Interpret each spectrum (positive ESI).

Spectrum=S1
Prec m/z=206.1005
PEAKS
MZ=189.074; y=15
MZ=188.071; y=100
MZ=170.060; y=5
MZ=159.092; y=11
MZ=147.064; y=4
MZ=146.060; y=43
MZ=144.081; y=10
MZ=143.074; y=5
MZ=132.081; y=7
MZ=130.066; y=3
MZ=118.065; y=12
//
Small ions: 144.081 C10H10N+, 132.081 C9H10N+, 118.065 C8H8N+. No formula scored well. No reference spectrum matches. Observed at 0.9 min.

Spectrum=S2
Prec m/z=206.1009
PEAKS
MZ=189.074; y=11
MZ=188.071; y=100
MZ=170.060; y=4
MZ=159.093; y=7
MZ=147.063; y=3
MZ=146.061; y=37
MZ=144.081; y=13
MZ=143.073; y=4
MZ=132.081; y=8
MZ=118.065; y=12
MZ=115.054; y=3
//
Small ions: 144.081 C10H10N+, 132.081 C9H10N+. No formula scored well. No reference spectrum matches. Observed at 0.9 min.

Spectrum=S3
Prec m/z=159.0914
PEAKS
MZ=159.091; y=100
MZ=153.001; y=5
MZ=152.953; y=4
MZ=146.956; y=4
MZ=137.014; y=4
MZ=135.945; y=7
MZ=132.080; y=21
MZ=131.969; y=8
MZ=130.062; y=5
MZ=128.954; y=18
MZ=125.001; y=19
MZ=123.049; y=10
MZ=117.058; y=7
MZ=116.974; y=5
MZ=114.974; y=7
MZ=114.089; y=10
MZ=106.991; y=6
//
Likely formula C10H10N2 ([M+H]+, ion C10H11N2+). Observed at 0.9 min.

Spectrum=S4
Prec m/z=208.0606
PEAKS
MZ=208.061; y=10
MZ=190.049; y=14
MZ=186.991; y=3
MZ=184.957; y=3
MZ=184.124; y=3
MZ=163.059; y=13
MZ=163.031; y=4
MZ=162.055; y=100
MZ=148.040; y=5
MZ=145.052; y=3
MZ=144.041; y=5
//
Likely formula C10H9NO4 ([M+H]+, ion C10H10NO4+). A better scan would help confirm this. Observed at 1.5 min.
Peaks:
148.040 = C8H6NO2+ loss of C2H4O2
162.055 = C9H8NO2+ loss of CH2O2
190.049 = C10H8NO3+ loss of H2O
208.061 = C10H10NO4+ precursor

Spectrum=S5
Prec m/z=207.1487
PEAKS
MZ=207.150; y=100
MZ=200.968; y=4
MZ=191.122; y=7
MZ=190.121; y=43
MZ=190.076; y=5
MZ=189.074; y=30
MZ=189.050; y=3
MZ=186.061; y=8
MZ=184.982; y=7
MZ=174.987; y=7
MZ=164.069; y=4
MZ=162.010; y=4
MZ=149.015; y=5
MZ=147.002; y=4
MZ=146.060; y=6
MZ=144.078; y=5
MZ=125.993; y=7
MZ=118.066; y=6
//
Best ion formula, uncertain: C12H19N2O+. Observed at 1.1 min.

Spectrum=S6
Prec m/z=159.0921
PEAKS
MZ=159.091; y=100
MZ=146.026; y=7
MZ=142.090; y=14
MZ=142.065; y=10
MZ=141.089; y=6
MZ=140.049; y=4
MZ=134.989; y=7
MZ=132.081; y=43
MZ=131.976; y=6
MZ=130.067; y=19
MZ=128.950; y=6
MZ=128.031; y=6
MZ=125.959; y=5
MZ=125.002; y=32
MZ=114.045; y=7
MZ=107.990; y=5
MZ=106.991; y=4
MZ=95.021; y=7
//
Likely formula C10H10N2 ([M+H]+, ion C10H11N2+). Observed at 0.9 min.

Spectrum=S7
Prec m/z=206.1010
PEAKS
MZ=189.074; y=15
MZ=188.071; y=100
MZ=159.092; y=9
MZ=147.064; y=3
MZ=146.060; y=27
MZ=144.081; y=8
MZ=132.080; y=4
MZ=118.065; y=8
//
Small ions: 144.081 C10H10N+, 118.065 C8H8N+. No formula scored well. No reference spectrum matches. Observed at 1.0 min.

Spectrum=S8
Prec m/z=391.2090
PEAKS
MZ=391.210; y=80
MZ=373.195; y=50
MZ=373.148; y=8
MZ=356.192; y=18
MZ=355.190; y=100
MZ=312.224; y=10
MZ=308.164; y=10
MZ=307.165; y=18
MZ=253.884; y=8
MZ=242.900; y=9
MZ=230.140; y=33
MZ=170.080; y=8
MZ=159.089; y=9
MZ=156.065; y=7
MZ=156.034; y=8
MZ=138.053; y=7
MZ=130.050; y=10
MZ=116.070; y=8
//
Best ion formula, uncertain: C20H32NaO6+. Observed at 1.1 min.

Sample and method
Species: Homo sapiens
MS platform: impact
Study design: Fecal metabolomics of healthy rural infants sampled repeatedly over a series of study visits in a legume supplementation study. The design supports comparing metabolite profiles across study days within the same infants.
This injection: material: feces; extract: ethanol-water (9:1); time: day 12; method: C18 reverse phase, ESI positive, Maxis Impact HD; clinical group: healthy
Study: Malawi Legume Study
